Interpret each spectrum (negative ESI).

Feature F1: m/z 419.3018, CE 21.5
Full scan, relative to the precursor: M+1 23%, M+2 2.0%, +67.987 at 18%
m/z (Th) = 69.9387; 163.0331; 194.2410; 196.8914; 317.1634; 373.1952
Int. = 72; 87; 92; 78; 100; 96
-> Ion formula probably C22H43O7-. This scan alone may not settle the call. Some main peaks are unassigned, so the spectrum may be mixed. Elutes at 295 s.

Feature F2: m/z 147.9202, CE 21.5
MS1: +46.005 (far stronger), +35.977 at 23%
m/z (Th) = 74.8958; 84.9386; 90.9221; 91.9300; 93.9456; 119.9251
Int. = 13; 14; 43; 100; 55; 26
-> Reads as inorganic or metal-containing ion. Elutes at 294 s.

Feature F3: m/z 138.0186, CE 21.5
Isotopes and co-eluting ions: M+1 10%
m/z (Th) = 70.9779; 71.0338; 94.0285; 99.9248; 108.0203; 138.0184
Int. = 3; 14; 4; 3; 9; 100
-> Reads as inorganic or metal-containing ion. This scan alone may not settle the call. Elutes at 294 s.

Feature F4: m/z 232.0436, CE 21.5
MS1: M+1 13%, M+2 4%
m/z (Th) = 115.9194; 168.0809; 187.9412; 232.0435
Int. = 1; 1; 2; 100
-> Reads as inorganic or metal-containing ion. This scan alone may not settle the call. Elutes at 295 s.

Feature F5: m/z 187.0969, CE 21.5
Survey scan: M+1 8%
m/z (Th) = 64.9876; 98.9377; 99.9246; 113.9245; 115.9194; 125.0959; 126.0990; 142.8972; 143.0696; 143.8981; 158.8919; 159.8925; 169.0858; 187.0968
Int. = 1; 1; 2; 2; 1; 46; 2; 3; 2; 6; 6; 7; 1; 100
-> Reads as inorganic or metal-containing ion. This scan alone may not settle the call. Elutes at 295 s.

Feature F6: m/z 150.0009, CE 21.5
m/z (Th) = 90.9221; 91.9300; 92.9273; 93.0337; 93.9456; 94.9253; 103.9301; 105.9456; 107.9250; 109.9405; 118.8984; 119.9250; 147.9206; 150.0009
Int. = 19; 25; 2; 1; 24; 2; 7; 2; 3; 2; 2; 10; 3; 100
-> Reads as inorganic or metal-containing ion. The spectrum may be mixed. Elutes at 295 s.

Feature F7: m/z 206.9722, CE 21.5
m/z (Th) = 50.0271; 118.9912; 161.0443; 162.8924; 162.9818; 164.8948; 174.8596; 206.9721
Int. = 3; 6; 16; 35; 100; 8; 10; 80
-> Reads as inorganic or metal-containing ion. The spectrum may be mixed. Elutes at 296 s.

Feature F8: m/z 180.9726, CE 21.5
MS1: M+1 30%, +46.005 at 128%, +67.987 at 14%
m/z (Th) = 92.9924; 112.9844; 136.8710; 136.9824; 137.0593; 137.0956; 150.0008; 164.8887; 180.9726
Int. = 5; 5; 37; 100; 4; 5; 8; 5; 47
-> Reads as inorganic or metal-containing ion. Elutes at 295 s.

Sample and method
Organism or sample type: Solanum lycopersicum
MS platform: Thermo Q Exactive Plus Orbitrap
Method: C30 reversed phase, negative mode
Treatment: control (no waterlogging)
Extract: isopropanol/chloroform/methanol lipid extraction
Material: roots
Strain: Moneymaker
Sample: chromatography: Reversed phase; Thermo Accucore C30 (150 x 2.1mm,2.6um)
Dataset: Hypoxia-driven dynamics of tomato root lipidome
